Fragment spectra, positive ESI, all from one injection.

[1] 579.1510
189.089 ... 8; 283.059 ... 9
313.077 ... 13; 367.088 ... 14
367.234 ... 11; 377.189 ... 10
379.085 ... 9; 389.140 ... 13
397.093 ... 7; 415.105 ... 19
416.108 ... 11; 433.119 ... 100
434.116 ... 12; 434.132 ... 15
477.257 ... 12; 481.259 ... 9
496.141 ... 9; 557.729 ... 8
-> Tentative composition C30H27O12+. Elutes at 224 s.

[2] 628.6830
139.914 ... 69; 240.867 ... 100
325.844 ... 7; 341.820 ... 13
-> Reads as inorganic or metal-containing ion. Elutes at 26 s.

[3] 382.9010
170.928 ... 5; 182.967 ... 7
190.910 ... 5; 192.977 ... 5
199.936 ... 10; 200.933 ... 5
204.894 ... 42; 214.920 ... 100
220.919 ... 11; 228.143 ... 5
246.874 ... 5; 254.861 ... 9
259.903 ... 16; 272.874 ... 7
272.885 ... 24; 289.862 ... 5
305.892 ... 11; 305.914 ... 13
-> Reads as inorganic or metal-containing ion. Elutes at 24 s.

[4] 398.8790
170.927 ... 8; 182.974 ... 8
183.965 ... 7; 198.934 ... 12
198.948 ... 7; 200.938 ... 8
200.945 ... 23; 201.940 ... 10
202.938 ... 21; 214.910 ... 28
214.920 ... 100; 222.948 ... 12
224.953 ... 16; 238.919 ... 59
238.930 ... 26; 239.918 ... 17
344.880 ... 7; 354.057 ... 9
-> Reads as inorganic or metal-containing ion. Elutes at 22 s.

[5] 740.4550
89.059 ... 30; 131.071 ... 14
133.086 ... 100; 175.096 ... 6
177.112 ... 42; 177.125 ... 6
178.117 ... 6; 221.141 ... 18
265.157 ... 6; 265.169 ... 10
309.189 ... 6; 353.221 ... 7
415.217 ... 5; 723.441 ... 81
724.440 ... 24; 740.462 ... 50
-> [M+NH4]+ of C32H66O17; best candidate, uncertain: HO-PEG16-OH, OCCOCCOCCOCCOCCOCCOCCOCCOCCOCCOCCOCCOCCOCCOCCOCCO. Elutes at 295 s.
Fragment ions: 89.059 C4H9O2+; 131.071 C6H11O3+; 133.086 C6H13O3+; 175.096 C8H15O4+; 177.112 C8H17O4+; 265.157 C19H21O+; 309.189 C14H29O7+; 723.441 C32H67O17+ (loss of NH3); 740.462 C32H70NO17+ (precursor)
Candidates for C32H66O17 [M+NH4]+, with the chance of each: HO-PEG16-OH, OCCOCCOCCOCCOCCOCCOCCOCCOCCOCCOCCOCCOCCOCCOCCOCCO 67%; none of these 33%

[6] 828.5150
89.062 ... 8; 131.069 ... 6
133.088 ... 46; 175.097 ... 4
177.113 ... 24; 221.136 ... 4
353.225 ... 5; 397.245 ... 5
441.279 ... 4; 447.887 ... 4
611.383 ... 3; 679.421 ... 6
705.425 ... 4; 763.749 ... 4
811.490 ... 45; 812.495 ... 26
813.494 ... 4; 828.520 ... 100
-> Tentative composition C36H78NO19+. Elutes at 309 s.
Fragment ions: 175.097 C8H15O4+; 177.113 C8H17O4+; 353.225 C27H29+; 397.245 C18H37O9+; 441.279 C31H37O2+; 679.421 C34H63O13+; 811.490 C36H75O19+ (loss of NH3); 828.520 C36H78NO19+ (precursor)

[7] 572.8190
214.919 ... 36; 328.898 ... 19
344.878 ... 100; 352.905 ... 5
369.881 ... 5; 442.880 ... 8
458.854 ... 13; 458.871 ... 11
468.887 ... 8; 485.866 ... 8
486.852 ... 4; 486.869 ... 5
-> Reads as inorganic or metal-containing ion. Elutes at 23 s.

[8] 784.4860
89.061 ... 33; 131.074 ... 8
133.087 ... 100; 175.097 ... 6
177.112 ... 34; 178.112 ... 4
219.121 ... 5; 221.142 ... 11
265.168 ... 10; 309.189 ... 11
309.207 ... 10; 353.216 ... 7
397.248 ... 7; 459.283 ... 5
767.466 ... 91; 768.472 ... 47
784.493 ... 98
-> [M+NH4]+ of C34H70O18; best candidate, uncertain: HO-PEG17-OH, OCCOCCOCCOCCOCCOCCOCCOCCOCCOCCOCCOCCOCCOCCOCCOCCOCCO. Likely class: Organooxygen compounds. Elutes at 302 s.
Fragment ions: 89.061 C4H9O2+; 133.087 C6H13O3+; 175.097 C8H15O4+; 177.112 C8H17O4+; 219.121 C10H19O5+; 309.189 C14H29O7+; 309.207 C18H29O4+; 353.216 C16H33O8+; 459.283 C20H43O11+; 767.466 C34H71O18+ (loss of NH3); 784.493 C34H74NO18+ (precursor)
Candidates for C34H70O18 [M+NH4]+, with the chance of each: HO-PEG17-OH, OCCOCCOCCOCCOCCOCCOCCOCCOCCOCCOCCOCCOCCOCCOCCOCCOCCO 51%; none of these 49%

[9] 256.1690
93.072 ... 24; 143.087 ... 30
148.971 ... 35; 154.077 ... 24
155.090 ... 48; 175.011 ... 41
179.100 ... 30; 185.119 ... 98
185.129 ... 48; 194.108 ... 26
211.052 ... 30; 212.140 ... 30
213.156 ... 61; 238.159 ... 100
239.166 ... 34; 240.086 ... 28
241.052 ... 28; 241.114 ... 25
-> Tentative composition C17H22NO+. A better scan would help confirm this. Elutes at 452 s.

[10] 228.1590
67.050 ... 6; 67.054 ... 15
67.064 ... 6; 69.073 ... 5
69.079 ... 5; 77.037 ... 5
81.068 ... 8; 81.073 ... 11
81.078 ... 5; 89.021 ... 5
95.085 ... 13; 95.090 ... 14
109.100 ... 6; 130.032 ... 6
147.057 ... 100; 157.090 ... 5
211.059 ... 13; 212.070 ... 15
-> Tentative composition C12H22NO3+. This spectrum alone may not be enough to confirm it. Some main peaks are unassigned, so the spectrum may be mixed. Elutes at 405 s.

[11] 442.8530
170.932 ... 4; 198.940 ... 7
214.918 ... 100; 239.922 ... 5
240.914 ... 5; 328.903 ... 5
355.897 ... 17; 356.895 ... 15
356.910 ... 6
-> Reads as inorganic or metal-containing ion. Elutes at 22 s.

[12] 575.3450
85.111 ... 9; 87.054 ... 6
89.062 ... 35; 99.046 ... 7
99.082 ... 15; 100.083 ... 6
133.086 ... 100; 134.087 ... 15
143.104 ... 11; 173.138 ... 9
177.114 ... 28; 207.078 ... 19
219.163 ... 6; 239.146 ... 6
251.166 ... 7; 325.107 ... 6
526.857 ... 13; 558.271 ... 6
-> Likely CCCCCCCCCCCCOCCOCCOCCOCCOCCOCCOCCOS(=O)(=O)O or a close isomer (C26H54O11S, [M+H]+). Elutes at 307 s.

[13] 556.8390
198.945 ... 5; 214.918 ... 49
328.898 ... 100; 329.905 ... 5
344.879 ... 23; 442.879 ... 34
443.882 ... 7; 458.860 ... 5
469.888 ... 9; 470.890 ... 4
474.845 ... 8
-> Reads as inorganic or metal-containing ion. Elutes at 23 s.

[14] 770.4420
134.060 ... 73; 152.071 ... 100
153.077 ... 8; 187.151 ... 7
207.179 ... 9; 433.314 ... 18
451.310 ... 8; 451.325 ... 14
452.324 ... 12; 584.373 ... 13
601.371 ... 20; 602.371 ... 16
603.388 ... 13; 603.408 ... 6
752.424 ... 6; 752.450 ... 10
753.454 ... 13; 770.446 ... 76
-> Tentative composition C43H64NO11+. Elutes at 476 s.
Fragment ions: 134.060 C8H8NO+; 152.071 C8H10NO2+; 452.324 C22H46NO8+; 601.371 C35H53O8+; 602.371 C34H52NO8+; 770.446 C43H64NO11+ (precursor)
Candidates for C43H63NO11 [M+H]+, with the chance of each: CNc1ccccc1C(=O)OC1CC2(C)C(O)CC3(C)C4(C)CCC5C(C)(CO)C(OC6OCC(O)C(O)C6O)CCC5(C)C4CC4OC43C2CC1(C)C=O 20%; none of these 80%

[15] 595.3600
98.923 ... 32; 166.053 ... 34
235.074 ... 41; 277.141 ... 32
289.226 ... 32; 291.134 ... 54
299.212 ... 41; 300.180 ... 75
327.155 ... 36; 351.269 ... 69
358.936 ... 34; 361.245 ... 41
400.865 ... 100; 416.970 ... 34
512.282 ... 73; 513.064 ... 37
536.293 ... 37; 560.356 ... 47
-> Tentative composition C34H52NaO7+. This ion alone may not settle the call. Elutes at 615 s.

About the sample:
Source given for the study: cover crops
Preparation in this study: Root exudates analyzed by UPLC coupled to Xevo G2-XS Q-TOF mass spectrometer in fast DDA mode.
Material: root exudate
Title: CoverCrop RootExudates LCMS/MS DDA
Keywords: cover crops
Accession: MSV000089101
